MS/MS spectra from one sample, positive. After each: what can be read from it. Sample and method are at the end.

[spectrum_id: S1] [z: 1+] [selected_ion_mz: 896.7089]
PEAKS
76.2710 : 0.19
77.4943 : 0.18
86.0966 : 0.23 <C5H12N+>
86.7886 : 0.18
111.5141 : 0.19
146.9814 : 1.00 <C2H5NaO4P+>
194.6813 : 0.22
681.5357 : 0.22
END
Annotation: Lipid PC 42:0 (C50H100NO8P, [M+Na]+); chains and positions are not fixed. Another ion of the same compound would help confirm this. Estimated probability 0.91. Eluted at 1009 s.

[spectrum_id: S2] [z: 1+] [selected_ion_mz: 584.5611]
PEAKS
65.9254 : 0.05
92.9757 : 0.06
179.9327 : 0.06
259.7976 : 0.06
272.6967 : 0.07
283.2627 : 0.99 <C18H35O2+>
311.2936 : 1.00 <C20H39O2+>
END
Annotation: Tentative composition C36H74NO4+. Likely class: Fatty Acyls. Estimated probability 0.84. Eluted at 1009 s.
Candidates for C36H70O4 [M+NH4]+, with the chance of each: 2-hexadecanoyloxyethyl octadecanoate, CCCCCCCCCCCCCCCCCC(=O)OCCOC(=O)CCCCCCCCCCCCCCC: 0.12; 3-hexadecanoyloxybutyl hexadecanoate, CCCCCCCCCCCCCCCC(=O)OCCC(C)OC(=O)CCCCCCCCCCCCCCC: 0.08; 1-tridecanoyloxydecyl tridecanoate, CCCCCCCCCCCCC(=O)OC(CCCCCCCCC)OC(=O)CCCCCCCCCCCC: 0.06; ethyl 12-hexadecanoyloxyoctadecanoate, CCCCCCCCCCCCCCCC(=O)OC(CCCCCC)CCCCCCCCCCC(=O)OCC: 0.06; dipentadecan-7-yl hexanedioate, CCCCCCCCC(CCCCCC)OC(=O)CCCCC(=O)OC(CCCCCC)CCCCCCCC: 0.06; other: 0.62

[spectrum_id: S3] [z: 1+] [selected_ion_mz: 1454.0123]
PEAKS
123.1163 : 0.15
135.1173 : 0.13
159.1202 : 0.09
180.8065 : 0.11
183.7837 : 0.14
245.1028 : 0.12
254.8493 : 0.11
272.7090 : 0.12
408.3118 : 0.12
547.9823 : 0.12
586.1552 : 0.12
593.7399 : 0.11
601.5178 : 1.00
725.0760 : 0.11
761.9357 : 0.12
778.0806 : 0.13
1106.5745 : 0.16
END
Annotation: Tentative composition C81H147O17P2+. This scan alone may not settle the call. Some main peaks are unassigned, so the spectrum may be mixed. Eluted at 1014 s.

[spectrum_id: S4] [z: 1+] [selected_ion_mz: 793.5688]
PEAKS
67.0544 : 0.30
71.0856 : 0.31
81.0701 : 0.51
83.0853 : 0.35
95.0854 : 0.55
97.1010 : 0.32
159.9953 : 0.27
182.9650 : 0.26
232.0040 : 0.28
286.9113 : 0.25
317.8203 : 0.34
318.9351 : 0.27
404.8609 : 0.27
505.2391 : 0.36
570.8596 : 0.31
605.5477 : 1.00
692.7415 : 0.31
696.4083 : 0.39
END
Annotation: Small ions: 97.1010 C7H13+, 95.0854 C7H11+, 83.0853 C6H11+, 81.0701 C6H9+, 71.0856 C5H11+, 67.0544 C5H7+. No confident formula. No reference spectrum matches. Eluted at 1015 s.

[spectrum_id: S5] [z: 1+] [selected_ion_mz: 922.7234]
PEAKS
79.0392 : 0.07 <C2H7O3+>
83.0851 : 0.12 <C6H11+>
86.0376 : 0.09
86.0965 : 0.26 <C5H12N+>
146.9816 : 1.00
184.0723 : 0.10 <C7H15KNO2+>
639.8770 : 0.10
689.5617 : 0.12 <C45H78KO2+>
717.6719 : 0.12 <C47H89O4+>
739.6531 : 0.37 <C51H88K+>
END
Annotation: Tentative composition C56H101KNO6+. Another ion of the same compound would help confirm this. Estimated probability 0.56. Eluted at 1029 s.

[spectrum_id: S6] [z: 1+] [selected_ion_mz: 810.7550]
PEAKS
57.0699 : 0.88 <C4H9+>
71.0856 : 0.69 <C5H11+>
81.0697 : 0.73 <C6H9+>
83.0851 : 0.55 <C6H11+>
95.0854 : 0.43 <C7H11+>
119.0750 : 0.40
155.1895 : 0.33
213.7926 : 0.39
515.5954 : 0.47
537.4871 : 1.00 <C34H65O4+>
546.5447 : 0.50
551.5017 : 0.65 <C35H67O4+>
565.5159 : 0.52 <C36H69O4+>
619.7710 : 0.43
697.6735 : 0.46 <C47H87NO2+•>
END
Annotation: Tentative composition C50H100NO6+. Likely class: Glycerolipids. Estimated probability 0.74. The spectrum may be mixed. Eluted at 1037 s.

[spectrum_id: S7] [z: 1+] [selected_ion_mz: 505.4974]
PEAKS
57.0699 : 0.52 <C4H9+>
69.0697 : 1.00 <C5H9+>
81.0696 : 0.56 <C6H9+>
83.0855 : 0.45 <C6H11+>
85.0815 : 0.44
85.1008 : 0.37 <C6H13+>
97.1010 : 0.79 <C7H13+>
130.9959 : 0.41
180.0862 : 0.39
191.1796 : 0.61 <C14H23+>
209.1896 : 0.51 <C14H25O+>
219.2103 : 0.54 <C16H27+>
END
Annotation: Tentative composition C34H65O2+. This scan alone may not settle the call. Estimated probability 0.74. Eluted at 1037 s.

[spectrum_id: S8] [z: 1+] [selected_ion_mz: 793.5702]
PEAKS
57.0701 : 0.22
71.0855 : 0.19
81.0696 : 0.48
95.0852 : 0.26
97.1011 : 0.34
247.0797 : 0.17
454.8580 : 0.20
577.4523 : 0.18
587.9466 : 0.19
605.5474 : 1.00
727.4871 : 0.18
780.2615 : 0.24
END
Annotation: Small ions: 97.1011 C7H13+, 95.0852 C7H11+, 81.0696 C6H9+, 71.0855 C5H11+, 57.0701 C4H9+. No confident formula. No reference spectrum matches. Eluted at 1053 s.

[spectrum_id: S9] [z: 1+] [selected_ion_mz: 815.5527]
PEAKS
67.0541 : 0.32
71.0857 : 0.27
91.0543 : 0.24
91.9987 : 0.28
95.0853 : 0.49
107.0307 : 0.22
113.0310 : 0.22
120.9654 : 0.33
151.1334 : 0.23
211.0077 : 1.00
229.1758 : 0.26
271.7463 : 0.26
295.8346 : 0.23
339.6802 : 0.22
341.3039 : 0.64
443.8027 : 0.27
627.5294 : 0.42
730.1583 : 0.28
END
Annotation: Small ions: 95.0853 C7H11+, 91.0543 C7H7+, 71.0857 C5H11+, 67.0541 C5H7+. Often a marker: 91.0543 (benzyl or tropylium); isomers are possible. No confident formula. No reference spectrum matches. Eluted at 1063 s.

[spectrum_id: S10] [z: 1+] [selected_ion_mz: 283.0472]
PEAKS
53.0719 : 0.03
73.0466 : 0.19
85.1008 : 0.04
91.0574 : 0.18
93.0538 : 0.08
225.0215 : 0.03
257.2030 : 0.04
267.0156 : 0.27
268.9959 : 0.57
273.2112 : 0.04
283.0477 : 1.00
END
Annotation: Small ions: 93.0538 C3H9O3+, 85.1008 C6H13+. No confident formula. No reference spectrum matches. Eluted at 1133 s.

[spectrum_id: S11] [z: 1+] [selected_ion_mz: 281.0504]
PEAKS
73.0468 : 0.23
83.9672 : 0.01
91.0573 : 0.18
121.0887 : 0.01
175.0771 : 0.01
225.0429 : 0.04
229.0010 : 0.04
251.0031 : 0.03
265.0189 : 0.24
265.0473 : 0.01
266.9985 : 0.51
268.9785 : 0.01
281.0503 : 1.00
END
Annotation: Reads as siloxane background ion. Estimated probability 0.95. Eluted at 1146 s.

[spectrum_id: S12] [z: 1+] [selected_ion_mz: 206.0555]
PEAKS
60.0557 : 0.03
86.0963 : 0.21 <C5H12N+>
116.0525 : 0.03
146.9815 : 1.00 <C2H5NaO4P+ (C3H9N lost)>
206.0549 : 0.38 <C5H14NNaO4P+ (precursor)>
END
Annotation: Likely Phosphocholine, C[N+](C)(C)CCOP(=O)([O-])O (C5H14NO4P, [M+Na]+). Likely class: Organic phosphoric acids and derivatives. Estimated probability 0.89. Eluted at 1217 s.
Candidates for C5H14NO4P [M+Na]+, with the chance of each: Phosphocholine, C[N+](C)(C)CCOP(=O)([O-])O: 0.89; other: 0.11

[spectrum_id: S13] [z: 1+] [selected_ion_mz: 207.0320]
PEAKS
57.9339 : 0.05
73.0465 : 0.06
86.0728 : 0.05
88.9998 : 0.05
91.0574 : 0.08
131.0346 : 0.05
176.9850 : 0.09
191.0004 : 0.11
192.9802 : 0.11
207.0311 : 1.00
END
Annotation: Reads as metal adduct ion. Estimated probability 0.51. Eluted at 1254 s.

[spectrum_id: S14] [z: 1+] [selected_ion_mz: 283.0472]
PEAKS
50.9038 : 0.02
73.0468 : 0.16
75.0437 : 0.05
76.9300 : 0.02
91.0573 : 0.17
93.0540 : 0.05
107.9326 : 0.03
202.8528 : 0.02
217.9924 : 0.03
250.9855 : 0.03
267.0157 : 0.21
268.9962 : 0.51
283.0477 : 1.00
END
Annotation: Small ions: 93.0540 C3H9O3+, 75.0437 C3H7O2+. No confident formula. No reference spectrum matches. Eluted at 1268 s.

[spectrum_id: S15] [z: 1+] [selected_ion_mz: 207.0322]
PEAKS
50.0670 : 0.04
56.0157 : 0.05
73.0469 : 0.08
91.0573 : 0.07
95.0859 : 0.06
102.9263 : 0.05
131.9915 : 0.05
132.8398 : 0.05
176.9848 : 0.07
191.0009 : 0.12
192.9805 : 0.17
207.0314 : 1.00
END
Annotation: Reads as metal adduct ion. Estimated probability 0.51. Eluted at 1357 s.

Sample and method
Species: Homo sapiens
Acquired on: Thermo Q Exactive Orbitrap
Material: lung cancer cells
Strain: A549
Genotype: wild type
Method: reversed phase C18, positive mode
Treatment: 13C3 serine tracer
Time: 24 hours
Data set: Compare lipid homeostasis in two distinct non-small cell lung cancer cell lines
